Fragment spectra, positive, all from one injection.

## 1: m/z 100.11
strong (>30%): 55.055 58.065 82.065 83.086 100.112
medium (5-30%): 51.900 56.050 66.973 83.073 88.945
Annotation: No confident match or formula. Retention 6.9 min.

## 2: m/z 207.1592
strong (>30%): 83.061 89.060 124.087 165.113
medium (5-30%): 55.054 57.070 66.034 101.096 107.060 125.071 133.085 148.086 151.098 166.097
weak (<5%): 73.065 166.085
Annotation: Low-mass fragments fit 151.098 C7H11N4+, 148.086 C8H10N3+, 124.087 C6H10N3+, 107.060 C6H7N2+, 101.096 C6H13O+, 89.060 C4H9O2+, 83.061 C4H7N2+, 66.034 C4H4N+, 57.070 C4H9+. Commonly read as 89.060 (polyethylene glycol unit), though other structures fit. Retention 6.9 min.

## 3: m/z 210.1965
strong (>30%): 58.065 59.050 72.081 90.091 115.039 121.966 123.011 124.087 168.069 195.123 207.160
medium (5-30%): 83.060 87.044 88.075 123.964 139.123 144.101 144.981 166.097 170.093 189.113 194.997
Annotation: Low-mass fragments fit 139.123 C8H15N2+, 124.087 C6H10N3+, 83.060 C4H7N2+, 72.081 C4H10N+, 58.065 C3H8N+. Retention 6.9 min.

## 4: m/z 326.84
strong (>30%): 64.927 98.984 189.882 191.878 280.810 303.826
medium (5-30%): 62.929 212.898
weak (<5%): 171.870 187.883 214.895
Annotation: Likely inorganic or metal-containing ion. Estimated probability 0.80. Retention 7.0 min.

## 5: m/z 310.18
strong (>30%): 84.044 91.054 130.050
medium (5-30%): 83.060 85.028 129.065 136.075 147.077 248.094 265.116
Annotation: Low-mass fragments fit 147.077 C5H11N2O3+, 136.075 C8H10NO+, 91.054 C7H7+, 85.028 C4H5O2+, 84.044 C4H6NO+, 83.060 C4H7N2+. Commonly read as 91.054 (benzyl or tropylium), 84.044 (glutamate or glutamine fragment), though other structures fit. Retention 7.0 min.

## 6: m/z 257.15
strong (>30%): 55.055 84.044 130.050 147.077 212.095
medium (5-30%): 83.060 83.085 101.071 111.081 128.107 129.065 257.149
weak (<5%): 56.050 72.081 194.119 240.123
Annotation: Low-mass fragments fit 147.077 C5H11N2O3+, 130.050 C5H8NO3+, 129.065 C5H9N2O2+, 128.107 C7H14NO+, 111.081 C7H11O+, 101.071 C4H9N2O+, 84.044 C4H6NO+, 83.085 C6H11+, 83.060 C4H7N2+, 55.055 C4H7+. Commonly read as 84.044 (glutamate or glutamine fragment), though other structures fit. Retention 7.0 min.

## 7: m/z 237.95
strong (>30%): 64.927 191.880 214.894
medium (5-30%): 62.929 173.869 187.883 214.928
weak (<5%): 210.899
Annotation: Likely inorganic or metal-containing ion. Estimated probability 0.80. Retention 7.0 min.

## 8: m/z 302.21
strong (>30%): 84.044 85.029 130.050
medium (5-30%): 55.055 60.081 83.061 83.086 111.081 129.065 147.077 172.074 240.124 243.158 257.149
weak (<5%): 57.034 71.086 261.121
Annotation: Low-mass fragments fit 111.081 C7H11O+, 85.029 C4H5O2+, 84.044 C4H6NO+, 83.086 C6H11+, 83.061 C4H7N2+, 60.081 C3H10N+, 55.055 C4H7+. Commonly read as 85.029 (the acylcarnitine marker), 84.044 (glutamate or glutamine fragment), though other structures fit. Retention 7.0 min.

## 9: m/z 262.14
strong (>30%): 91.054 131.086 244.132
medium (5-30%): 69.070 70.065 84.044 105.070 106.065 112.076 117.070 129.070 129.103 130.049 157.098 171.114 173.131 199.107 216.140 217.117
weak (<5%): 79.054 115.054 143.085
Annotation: Low-mass fragments fit 112.076 C6H10NO+, 106.065 C7H8N+, 105.070 C8H9+, 91.054 C7H7+, 84.044 C4H6NO+, 70.065 C4H8N+, 69.070 C5H9+. Commonly read as 91.054 (benzyl or tropylium), 84.044 (glutamate or glutamine fragment), though other structures fit. Retention 7.0 min.

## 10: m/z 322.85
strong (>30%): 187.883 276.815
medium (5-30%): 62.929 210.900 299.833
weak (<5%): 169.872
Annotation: Likely inorganic or metal-containing ion. Estimated probability 0.80. Retention 7.0 min.

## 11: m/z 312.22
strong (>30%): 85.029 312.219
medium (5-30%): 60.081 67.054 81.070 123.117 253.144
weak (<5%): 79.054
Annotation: Low-mass fragments fit 123.117 C9H15+, 85.029 C4H5O2+, 81.070 C6H9+, 67.054 C5H7+, 60.081 C3H10N+. Commonly read as 85.029 (the acylcarnitine marker), though other structures fit. Retention 7.0 min.

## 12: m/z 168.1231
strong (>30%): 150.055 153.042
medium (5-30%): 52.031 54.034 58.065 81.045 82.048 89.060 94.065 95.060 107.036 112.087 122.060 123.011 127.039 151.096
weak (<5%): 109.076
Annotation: Low-mass fragments fit 112.087 C5H10N3+, 95.060 C5H7N2+, 81.045 C4H5N2+. Retention 7.0 min.

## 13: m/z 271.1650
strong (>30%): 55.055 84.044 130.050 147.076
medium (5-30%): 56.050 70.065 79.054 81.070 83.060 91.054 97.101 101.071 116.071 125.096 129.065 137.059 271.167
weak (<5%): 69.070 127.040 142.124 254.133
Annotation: Low-mass fragments fit 147.076 C5H11N2O3+, 130.050 C5H8NO3+, 125.096 C8H13O+, 116.071 C5H10NO2+, 101.071 C4H9N2O+, 97.101 C7H13+, 91.054 C7H7+, 84.044 C4H6NO+, 83.060 C4H7N2+, 81.070 C6H9+, 79.054 C6H7+, 70.065 C4H8N+, 56.050 C3H6N+, 55.055 C4H7+. Commonly read as 84.044 (glutamate or glutamine fragment), though other structures fit. Retention 7.1 min.

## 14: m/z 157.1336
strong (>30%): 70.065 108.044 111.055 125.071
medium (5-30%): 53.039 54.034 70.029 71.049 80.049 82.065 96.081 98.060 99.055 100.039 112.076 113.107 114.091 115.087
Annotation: Low-mass fragments fit 115.087 C5H11N2O+, 114.091 C6H12NO+, 113.107 C6H13N2+, 112.076 C6H10NO+, 99.055 C4H7N2O+, 98.060 C5H8NO+, 96.081 C6H10N+, 82.065 C5H8N+, 71.049 C4H7O+, 70.065 C4H8N+, 70.029 C3H4NO+, 54.034 C3H4N+, 53.039 C4H5+. Commonly read as 70.065 (proline immonium), though other structures fit. Retention 7.1 min.

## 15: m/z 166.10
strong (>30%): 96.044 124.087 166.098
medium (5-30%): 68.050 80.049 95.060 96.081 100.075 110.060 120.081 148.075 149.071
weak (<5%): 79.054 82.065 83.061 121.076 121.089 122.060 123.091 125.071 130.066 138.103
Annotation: Unassigned. Retention 7.1 min.

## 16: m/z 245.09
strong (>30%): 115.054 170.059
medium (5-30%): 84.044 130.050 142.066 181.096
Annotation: Low-mass fragments fit 130.050 C5H8NO3+, 115.054 C9H7+, 84.044 C4H6NO+. Retention 7.1 min.

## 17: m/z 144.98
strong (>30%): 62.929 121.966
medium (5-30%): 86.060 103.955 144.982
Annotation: Likely inorganic or metal-containing ion. Estimated probability 0.80. Retention 7.1 min.

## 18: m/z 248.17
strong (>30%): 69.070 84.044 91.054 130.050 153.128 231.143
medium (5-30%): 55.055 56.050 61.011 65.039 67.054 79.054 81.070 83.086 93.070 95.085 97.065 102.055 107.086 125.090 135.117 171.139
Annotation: Low-mass fragments fit 83.086 C6H11+, 56.050 C3H6N+, 55.055 C4H7+. Retention 7.1 min.

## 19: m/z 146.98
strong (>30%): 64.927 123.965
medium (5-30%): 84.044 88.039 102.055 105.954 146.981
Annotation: Unknown. Retention 7.1 min.

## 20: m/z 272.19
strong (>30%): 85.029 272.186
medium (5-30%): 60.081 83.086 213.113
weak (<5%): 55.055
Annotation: Low-mass fragments fit 83.086 C6H11+, 60.081 C3H10N+. Retention 7.1 min.

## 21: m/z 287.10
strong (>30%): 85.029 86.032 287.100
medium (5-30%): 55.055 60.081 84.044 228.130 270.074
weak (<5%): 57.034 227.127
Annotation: Low-mass fragments fit 85.029 C4H5O2+, 84.044 C4H6NO+, 60.081 C3H10N+, 55.055 C4H7+. Commonly read as 85.029 (the acylcarnitine marker), though other structures fit. Retention 7.1 min.

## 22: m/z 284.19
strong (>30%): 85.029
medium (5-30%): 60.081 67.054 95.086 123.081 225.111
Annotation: Low-mass fragments fit 95.086 C7H11+, 67.054 C5H7+, 60.081 C3H10N+. Retention 7.1 min.

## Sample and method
Sample origin: Homo sapiens
Acquired on: Q Exactive
Preparation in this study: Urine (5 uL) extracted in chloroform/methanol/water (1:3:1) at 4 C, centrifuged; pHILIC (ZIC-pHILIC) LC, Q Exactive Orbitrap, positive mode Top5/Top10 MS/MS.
Clinical group: resistant hypertension patients
Extract: chloroform/methanol/water (1:3:1)
Smoking: NonSmoker
Material: urine
Method: pHILIC, Q Exactive, positive mode MS/MS
Data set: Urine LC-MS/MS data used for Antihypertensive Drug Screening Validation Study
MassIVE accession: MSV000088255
